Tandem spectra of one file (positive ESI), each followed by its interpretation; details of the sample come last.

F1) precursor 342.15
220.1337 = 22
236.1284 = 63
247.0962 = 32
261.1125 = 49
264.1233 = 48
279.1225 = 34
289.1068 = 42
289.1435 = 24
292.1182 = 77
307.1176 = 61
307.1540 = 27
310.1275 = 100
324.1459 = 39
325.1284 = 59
No confident match or formula. Eluted at 4.5 min.

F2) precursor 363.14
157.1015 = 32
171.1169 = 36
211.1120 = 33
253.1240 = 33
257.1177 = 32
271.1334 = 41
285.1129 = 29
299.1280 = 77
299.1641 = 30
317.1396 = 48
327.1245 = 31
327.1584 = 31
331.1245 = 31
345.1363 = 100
Low-mass fragments fit 171.1169 C13H15+, 157.1015 C12H13+. Eluted at 4.5 min.

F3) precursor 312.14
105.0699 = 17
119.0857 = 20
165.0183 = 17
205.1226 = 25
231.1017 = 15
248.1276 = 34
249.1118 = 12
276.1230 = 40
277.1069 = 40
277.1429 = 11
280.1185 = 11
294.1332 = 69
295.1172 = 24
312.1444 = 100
Low-mass fragments fit 119.0857 C9H11+, 105.0699 C8H9+. Eluted at 4.6 min.

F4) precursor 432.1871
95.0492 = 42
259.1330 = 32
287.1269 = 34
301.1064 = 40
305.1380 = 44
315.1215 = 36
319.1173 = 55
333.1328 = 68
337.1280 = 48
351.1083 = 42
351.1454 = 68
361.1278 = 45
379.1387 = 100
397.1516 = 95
Low-mass fragments fit 95.0492 C6H7O+. Eluted at 4.7 min.

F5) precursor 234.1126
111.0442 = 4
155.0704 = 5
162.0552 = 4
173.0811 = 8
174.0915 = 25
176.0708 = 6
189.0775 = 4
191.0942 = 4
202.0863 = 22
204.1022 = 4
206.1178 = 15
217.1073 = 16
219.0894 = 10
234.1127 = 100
Low-mass fragments fit 155.0704 C8H11O3+, 111.0442 C6H7O2+. Eluted at 4.7 min.

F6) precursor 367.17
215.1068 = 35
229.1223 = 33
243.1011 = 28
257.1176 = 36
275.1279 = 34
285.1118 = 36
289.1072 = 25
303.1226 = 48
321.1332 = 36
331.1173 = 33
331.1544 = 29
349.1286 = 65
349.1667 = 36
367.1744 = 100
Probably not a sample metabolite as such: calcium adduct ion, CaC14H33NO5S+. Estimated probability 0.55. Eluted at 4.8 min.

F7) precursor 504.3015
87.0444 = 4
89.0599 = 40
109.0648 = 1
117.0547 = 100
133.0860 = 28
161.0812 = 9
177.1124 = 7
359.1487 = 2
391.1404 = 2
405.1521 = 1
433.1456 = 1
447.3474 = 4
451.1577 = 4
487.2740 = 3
Low-mass fragments fit 161.0812 C7H13O4+, 133.0860 C6H13O3+, 117.0547 C5H9O3+, 89.0599 C4H9O2+. Eluted at 4.8 min.

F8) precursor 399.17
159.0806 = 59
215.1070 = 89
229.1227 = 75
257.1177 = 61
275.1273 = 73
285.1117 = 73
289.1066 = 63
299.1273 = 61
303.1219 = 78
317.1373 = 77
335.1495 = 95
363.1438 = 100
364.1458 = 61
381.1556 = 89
Probably not a sample metabolite as such: calcium adduct ion, CaC18H31O7+. Estimated probability 0.55. Eluted at 4.9 min.

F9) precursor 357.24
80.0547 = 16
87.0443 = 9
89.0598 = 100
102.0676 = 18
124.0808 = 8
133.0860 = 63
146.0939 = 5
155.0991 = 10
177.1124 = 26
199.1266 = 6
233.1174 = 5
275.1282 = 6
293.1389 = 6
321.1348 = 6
Low-mass fragments fit 133.0860 C6H13O3+, 89.0598 C4H9O2+, 87.0443 C4H7O2+. Eluted at 4.9 min.

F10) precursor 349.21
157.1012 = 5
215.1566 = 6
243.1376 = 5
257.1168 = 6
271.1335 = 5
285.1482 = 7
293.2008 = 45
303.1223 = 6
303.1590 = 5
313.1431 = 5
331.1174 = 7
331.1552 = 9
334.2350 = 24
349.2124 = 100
No annotation. Eluted at 5.0 min.

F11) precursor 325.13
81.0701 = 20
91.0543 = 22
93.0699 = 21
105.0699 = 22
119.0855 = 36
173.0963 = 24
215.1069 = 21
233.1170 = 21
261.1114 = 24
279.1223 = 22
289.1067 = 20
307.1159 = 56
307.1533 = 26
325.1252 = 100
Low-mass fragments fit 119.0855 C9H11+, 105.0699 C8H9+, 93.0699 C7H9+, 91.0543 C7H7+, 81.0701 C6H9+. Eluted at 5.0 min.

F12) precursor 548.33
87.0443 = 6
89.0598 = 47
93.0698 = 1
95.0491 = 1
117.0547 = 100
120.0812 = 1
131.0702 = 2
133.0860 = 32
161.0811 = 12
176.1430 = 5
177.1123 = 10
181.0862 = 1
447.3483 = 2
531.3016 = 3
Low-mass fragments fit 161.0811 C7H13O4+, 133.0860 C6H13O3+, 117.0547 C5H9O3+, 89.0598 C4H9O2+, 87.0443 C4H7O2+. Eluted at 5.0 min.

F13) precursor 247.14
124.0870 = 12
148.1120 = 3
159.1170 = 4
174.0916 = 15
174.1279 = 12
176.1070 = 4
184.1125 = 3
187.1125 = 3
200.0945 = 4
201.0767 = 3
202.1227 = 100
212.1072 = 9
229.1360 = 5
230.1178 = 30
Low-mass fragments fit 174.1279 C12H16N+, 124.0870 C6H10N3+. Eluted at 5.1 min.

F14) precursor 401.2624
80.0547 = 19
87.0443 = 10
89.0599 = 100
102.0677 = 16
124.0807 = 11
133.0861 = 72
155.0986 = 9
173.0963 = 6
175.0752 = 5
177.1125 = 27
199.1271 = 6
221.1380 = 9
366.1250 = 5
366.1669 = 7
Low-mass fragments fit 133.0861 C6H13O3+, 89.0599 C4H9O2+, 87.0443 C4H7O2+. Eluted at 5.1 min.

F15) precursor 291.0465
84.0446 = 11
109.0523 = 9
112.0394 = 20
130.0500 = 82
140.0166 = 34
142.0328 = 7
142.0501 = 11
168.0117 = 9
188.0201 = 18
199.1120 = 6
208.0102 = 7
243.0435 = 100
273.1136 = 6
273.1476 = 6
Low-mass fragments fit 130.0500 C5H8NO3+, 84.0446 C4H6NO+. Eluted at 5.1 min.

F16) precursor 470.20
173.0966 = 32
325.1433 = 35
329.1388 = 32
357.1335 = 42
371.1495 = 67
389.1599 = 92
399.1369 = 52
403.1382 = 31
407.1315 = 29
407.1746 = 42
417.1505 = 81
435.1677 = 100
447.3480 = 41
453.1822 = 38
Not annotated. Eluted at 5.2 min.

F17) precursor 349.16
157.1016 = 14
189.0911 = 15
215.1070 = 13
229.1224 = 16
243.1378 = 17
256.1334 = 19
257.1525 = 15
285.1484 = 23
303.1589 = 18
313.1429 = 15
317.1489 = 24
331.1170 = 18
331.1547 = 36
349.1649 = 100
Low-mass fragments fit 157.1016 C12H13+. Eluted at 5.2 min.

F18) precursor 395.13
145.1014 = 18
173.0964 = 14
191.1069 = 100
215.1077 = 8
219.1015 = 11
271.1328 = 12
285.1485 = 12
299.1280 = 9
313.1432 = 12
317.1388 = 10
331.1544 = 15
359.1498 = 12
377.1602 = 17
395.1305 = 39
Low-mass fragments fit 145.1014 C11H13+. Eluted at 5.4 min.

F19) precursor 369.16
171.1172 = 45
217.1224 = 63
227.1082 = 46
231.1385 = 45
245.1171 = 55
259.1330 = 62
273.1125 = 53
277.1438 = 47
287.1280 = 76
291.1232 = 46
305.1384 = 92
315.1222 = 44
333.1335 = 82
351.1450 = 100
Probably not a sample metabolite as such: calcium adduct ion, CaC12H31N3O5S+. Estimated probability 0.55. Eluted at 5.4 min.

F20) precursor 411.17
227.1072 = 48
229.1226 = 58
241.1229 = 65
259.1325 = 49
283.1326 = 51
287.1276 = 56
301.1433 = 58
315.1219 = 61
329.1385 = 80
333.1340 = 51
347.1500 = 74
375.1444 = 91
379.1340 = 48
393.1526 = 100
Probably not a sample metabolite as such: calcium adduct ion, CaC16H34NO6Cl+. Estimated probability 0.67. Eluted at 5.4 min.

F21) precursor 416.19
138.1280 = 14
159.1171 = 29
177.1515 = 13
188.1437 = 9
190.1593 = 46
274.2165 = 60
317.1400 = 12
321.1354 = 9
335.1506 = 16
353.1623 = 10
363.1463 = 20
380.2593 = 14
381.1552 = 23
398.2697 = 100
Low-mass fragments fit 159.1171 C12H15+, 138.1280 C9H16N+. Eluted at 5.5 min.

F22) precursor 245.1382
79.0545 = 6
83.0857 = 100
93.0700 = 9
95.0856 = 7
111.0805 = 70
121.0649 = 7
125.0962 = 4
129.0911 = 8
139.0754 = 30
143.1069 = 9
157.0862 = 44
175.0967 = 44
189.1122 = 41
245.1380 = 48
Low-mass fragments fit 157.0862 C8H13O3+, 143.1069 C8H15O2+, 129.0911 C7H13O2+, 111.0805 C7H11O+, 95.0856 C7H11+, 93.0700 C7H9+, 83.0857 C6H11+, 79.0545 C6H7+. Eluted at 5.6 min.

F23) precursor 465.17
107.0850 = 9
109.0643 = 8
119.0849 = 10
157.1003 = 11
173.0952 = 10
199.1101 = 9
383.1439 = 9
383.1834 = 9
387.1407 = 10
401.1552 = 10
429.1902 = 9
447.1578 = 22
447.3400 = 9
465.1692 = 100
Low-mass fragments fit 107.0850 C8H11+. Eluted at 5.6 min.

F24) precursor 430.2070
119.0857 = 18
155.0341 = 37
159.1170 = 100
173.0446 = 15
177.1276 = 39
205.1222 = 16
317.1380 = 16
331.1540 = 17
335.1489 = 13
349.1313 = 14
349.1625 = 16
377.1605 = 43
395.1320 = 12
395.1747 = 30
Low-mass fragments fit 159.1170 C12H15+, 155.0341 C7H7O4+, 119.0857 C9H11+. Eluted at 5.7 min.

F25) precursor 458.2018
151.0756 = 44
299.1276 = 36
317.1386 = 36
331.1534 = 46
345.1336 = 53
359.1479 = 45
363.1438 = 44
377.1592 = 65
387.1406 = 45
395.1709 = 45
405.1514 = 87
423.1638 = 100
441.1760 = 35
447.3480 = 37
No confident match or formula. Eluted at 5.7 min.

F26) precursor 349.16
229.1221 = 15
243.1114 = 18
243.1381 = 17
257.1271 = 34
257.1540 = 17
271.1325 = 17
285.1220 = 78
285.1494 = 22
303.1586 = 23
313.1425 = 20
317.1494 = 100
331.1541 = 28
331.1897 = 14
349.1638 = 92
Not annotated. Eluted at 5.8 min.

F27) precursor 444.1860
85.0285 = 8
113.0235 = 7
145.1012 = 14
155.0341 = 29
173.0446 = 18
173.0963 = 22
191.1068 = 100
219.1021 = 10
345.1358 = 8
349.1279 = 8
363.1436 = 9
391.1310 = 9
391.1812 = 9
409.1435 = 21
Low-mass fragments fit 155.0341 C7H7O4+, 145.1012 C11H13+, 113.0235 C5H5O3+, 85.0285 C4H5O2+. Eluted at 5.8 min.

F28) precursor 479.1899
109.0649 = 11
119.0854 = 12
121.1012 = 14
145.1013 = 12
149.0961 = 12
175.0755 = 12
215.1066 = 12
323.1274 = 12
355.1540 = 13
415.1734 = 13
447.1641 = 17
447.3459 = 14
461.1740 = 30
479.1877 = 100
Low-mass fragments fit 149.0961 C10H13O+, 145.1013 C11H13+, 121.1012 C9H13+, 119.0854 C9H11+, 109.0649 C7H9O+. Eluted at 6.0 min.

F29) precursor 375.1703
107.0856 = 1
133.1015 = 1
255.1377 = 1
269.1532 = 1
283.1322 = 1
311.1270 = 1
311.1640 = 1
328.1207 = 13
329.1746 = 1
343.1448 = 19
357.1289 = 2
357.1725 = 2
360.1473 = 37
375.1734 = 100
Unknown. Eluted at 6.0 min.

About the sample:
Source given for the study: environmental samples
Acquired on: Q Exactive
Study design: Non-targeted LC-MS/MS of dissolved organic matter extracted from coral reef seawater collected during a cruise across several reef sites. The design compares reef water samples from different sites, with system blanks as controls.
Preparation in this study: Seawater dissolved organic matter extracted by solid phase extraction on PPL cartridges; analysed by LC-MS/MS on a Q Exactive.
Extract: PPL solid phase extraction
Setting: coral reef
Material: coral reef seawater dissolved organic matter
Dataset: Coral Reef DOM - HRAMP
Repository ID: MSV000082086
